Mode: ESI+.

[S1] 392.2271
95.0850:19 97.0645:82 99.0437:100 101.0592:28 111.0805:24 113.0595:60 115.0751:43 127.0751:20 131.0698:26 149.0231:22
Best ion formula, uncertain: C18H34NO8+. Confidence 0.64. It comes off at 122 s.
Peak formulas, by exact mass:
  95.0850 C7H11+
  97.0645 C6H9O+
  99.0437 C5H7O2+
  101.0592 C5H9O2+
  111.0805 C7H11O+
  113.0595 C6H9O2+
  115.0751 C6H11O2+
  127.0751 C7H11O2+
  131.0698 C6H11O3+
  149.0231 C8H5O3+

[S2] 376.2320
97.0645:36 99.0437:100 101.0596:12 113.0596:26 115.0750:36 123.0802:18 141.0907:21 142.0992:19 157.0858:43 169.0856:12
Candidate ion formulas, none certain: C18H34NO7+, score 0.87. If C18H34NO7+: assigned ions: 169.0856 C9H13O3+, 157.0858 C8H13O3+, 141.0907 C8H13O2+, 123.0802 C8H11O+, 115.0750 C6H11O2+, 113.0596 C6H9O2+, 101.0596 C5H9O2+, 99.0437 C5H7O2+, 97.0645 C6H9O+. It comes off at 123 s.

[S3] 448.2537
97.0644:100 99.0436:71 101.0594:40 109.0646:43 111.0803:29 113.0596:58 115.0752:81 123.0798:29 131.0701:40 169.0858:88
Best ion formula, uncertain: C21H38NO9+. Confidence 0.59. It comes off at 123 s.
Peak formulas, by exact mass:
  97.0644 C6H9O+
  99.0436 C5H7O2+
  101.0594 C5H9O2+
  109.0646 C7H9O+
  111.0803 C7H11O+
  113.0596 C6H9O2+
  115.0752 C6H11O2+
  123.0798 C8H11O+
  131.0701 C6H11O3+
  169.0858 C9H13O3+

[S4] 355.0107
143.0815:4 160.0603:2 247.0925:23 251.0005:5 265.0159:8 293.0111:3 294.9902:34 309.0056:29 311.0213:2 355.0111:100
Precursor loses CH2O2 to 309.0056, C2H4O2 to 294.9902. Fragments with one fitting formula: 143.0815 C6H11N2O2+. It comes off at 126 s.

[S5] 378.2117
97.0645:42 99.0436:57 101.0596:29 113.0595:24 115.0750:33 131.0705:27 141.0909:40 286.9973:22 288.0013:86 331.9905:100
Fragments with one fitting formula: 141.0909 C8H13O2+, 131.0705 C6H11O3+, 113.0595 C6H9O2+, 101.0596 C5H9O2+, 97.0645 C6H9O+. It comes off at 129 s.

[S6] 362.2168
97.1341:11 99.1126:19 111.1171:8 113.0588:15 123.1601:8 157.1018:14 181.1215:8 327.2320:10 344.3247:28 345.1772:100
The ion is C17H32NO7+. A better scan would help confirm this. It comes off at 130 s.

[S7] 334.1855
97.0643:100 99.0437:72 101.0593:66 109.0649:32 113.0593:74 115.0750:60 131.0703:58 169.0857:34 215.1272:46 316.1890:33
Ion C15H28NO7+, likely [M+NH4]+ of C15H24O7; structure open. A better scan would help confirm this. Confidence 0.75. It comes off at 130 s.
Peak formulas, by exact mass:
  97.0643 C6H9O+
  99.0437 C5H7O2+
  101.0593 C5H9O2+
  109.0649 C7H9O+
  113.0593 C6H9O2+
  115.0750 C6H11O2+
  131.0703 C6H11O3+
  169.0857 C9H13O3+
  215.1272 C11H19O4+

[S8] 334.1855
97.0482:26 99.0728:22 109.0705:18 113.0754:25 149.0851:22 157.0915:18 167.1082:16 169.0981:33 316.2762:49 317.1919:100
The ion is C15H28NO7+. A better scan would help confirm this. Some main peaks are unassigned, so the spectrum may be mixed. It comes off at 131 s.

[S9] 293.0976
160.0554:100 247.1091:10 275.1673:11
Tentatively EDTA, O=C(O)CN(CCN(CC(=O)O)CC(=O)O)CC(=O)O (C10H16N2O8, [M+H]+). Some main peaks are unassigned, so the spectrum may be mixed. It comes off at 132 s.

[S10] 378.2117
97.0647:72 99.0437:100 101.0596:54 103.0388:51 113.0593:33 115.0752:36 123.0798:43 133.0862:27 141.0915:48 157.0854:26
Best ion formula, uncertain: C17H32NO8+. The call may need more than this one scan. Confidence 0.60. It comes off at 140 s.
Peak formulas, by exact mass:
  97.0647 C6H9O+
  99.0437 C5H7O2+
  101.0596 C5H9O2+
  103.0388 C4H7O3+
  113.0593 C6H9O2+
  115.0752 C6H11O2+
  123.0798 C8H11O+
  133.0862 C6H13O3+
  141.0915 C8H13O2+
  157.0854 C8H13O3+

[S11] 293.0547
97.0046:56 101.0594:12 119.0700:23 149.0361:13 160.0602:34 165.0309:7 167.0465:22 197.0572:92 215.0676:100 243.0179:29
Likely inorganic or metal-containing ion. A better scan would help confirm this. Confidence 0.78. It comes off at 140 s.

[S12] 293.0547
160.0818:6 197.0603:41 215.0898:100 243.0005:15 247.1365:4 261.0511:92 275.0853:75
Likely inorganic or metal-containing ion. A better scan would help confirm this. Confidence 0.78. It comes off at 140 s.

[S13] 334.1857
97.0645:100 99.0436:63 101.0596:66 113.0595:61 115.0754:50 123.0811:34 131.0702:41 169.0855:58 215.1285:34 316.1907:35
Ion C15H28NO7+, likely [M+NH4]+ of C15H24O7; structure open. A better scan would help confirm this. Confidence 0.74. It comes off at 140 s.
Peak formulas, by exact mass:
  97.0645 C6H9O+
  99.0436 C5H7O2+
  101.0596 C5H9O2+
  113.0595 C6H9O2+
  115.0754 C6H11O2+
  123.0811 C8H11O+
  131.0702 C6H11O3+
  169.0855 C9H13O3+

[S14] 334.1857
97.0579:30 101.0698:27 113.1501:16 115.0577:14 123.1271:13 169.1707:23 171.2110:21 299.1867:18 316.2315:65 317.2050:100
The ion is C15H28NO7+. A better scan would help confirm this. Some main peaks are unassigned, so the spectrum may be mixed. It comes off at 141 s.

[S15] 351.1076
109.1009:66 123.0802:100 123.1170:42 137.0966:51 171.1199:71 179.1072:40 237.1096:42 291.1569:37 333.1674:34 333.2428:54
Fragments with one fitting formula: 137.0966 C9H13O+, 123.1170 C9H15+, 123.0802 C8H11O+, 109.1009 C8H13+. It comes off at 143 s.

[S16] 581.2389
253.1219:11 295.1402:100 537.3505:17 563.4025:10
Best ion formula, uncertain: C33H33N4O6+. Class: Tetrapyrroles and derivatives. A better scan would help confirm this. Confidence 0.73. It comes off at 144 s.
Peak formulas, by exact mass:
  253.1219 C17H17O2+
  295.1402 C13H19N4O4+

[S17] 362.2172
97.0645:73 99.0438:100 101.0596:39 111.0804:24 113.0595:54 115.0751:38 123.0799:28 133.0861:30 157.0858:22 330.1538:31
Ion C17H32NO7+, likely [M+NH4]+ of C17H28O7; structure open. Confidence 0.76. It comes off at 144 s.
Peak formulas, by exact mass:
  97.0645 C6H9O+
  99.0438 C5H7O2+
  101.0596 C5H9O2+
  111.0804 C7H11O+
  113.0595 C6H9O2+
  115.0751 C6H11O2+
  123.0799 C8H11O+
  133.0861 C6H13O3+
  157.0858 C8H13O3+

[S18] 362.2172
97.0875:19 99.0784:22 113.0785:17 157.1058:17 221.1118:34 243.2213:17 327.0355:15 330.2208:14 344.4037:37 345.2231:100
The ion is C17H32NO7+. A better scan would help confirm this. Some main peaks are unassigned, so the spectrum may be mixed. It comes off at 144 s.

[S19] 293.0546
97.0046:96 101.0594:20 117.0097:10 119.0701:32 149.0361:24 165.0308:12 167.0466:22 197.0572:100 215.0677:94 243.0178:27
Likely inorganic or metal-containing ion. A better scan would help confirm this. Confidence 0.78. It comes off at 148 s.

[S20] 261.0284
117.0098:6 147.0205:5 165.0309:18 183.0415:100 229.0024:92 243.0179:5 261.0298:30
Likely metal adduct ion. Confidence 0.72. It comes off at 151 s.

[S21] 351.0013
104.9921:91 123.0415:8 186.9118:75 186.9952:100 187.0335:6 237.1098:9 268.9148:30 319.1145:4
Likely salt cluster ion: C8H12O8Na5+. A better scan would help confirm this. Confidence 0.85. It comes off at 160 s.

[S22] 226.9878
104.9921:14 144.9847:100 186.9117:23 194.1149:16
Likely salt cluster ion: C4H7O5Na4+. Confidence 0.97. It comes off at 162 s.

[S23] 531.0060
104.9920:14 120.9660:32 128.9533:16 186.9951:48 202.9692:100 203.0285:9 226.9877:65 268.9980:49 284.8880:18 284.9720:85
Likely inorganic or metal-containing ion. A better scan would help confirm this. Confidence 0.78. It comes off at 165 s.

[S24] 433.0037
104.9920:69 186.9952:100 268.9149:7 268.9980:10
Likely salt cluster ion: C10H15O10Na6+. Confidence 0.87. It comes off at 168 s.

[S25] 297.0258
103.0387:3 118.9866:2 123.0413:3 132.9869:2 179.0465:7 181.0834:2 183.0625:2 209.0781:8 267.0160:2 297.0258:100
Precursor loses CH2O to 267.0160. Fragments with one fitting formula: 103.0387 C4H7O3+. It comes off at 169 s.

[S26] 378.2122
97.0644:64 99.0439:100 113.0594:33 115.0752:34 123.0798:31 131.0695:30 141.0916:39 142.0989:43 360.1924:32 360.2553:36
Candidate ion formulas, none certain: C17H32NO8+, score 0.36. Fragments with one fitting formula: 115.0752 C6H11O2+, 113.0594 C6H9O2+, 99.0439 C5H7O2+. It comes off at 170 s.

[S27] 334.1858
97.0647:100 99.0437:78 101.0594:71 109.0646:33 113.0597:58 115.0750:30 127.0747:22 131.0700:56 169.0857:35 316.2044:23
Ion C15H28NO7+, likely [M+NH4]+ of C15H24O7; structure open. A better scan would help confirm this. Confidence 0.75. It comes off at 172 s.
Peak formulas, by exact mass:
  97.0647 C6H9O+
  99.0437 C5H7O2+
  101.0594 C5H9O2+
  109.0646 C7H9O+
  113.0597 C6H9O2+
  115.0750 C6H11O2+
  127.0747 C7H11O2+
  131.0700 C6H11O3+
  169.0857 C9H13O3+

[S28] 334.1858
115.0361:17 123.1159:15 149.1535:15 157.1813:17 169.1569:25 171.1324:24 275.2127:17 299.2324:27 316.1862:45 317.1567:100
The ion is C15H28NO7+. A better scan would help confirm this. It comes off at 172 s.

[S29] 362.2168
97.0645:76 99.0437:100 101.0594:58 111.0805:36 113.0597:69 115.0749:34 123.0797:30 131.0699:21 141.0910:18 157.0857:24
Ion C17H32NO7+, likely [M+NH4]+ of C17H28O7; structure open. Confidence 0.79. It comes off at 174 s.
Peak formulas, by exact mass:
  97.0645 C6H9O+
  99.0437 C5H7O2+
  101.0594 C5H9O2+
  111.0805 C7H11O+
  113.0597 C6H9O2+
  115.0749 C6H11O2+
  123.0797 C8H11O+
  131.0699 C6H11O3+
  141.0910 C8H13O2+
  157.0857 C8H13O3+

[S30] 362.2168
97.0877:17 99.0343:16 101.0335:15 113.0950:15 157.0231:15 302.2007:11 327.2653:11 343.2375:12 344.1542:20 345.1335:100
The ion is C17H32NO7+. A better scan would help confirm this. Some main peaks are unassigned, so the spectrum may be mixed. It comes off at 174 s.

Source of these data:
Source: Homo sapiens
MS platform: LTQ Velos ETD
Sample: method: LC-MS/MS lipidomics positive mode; material: blood plasma; clinical group: reference population, no known metabolic disease
Dataset: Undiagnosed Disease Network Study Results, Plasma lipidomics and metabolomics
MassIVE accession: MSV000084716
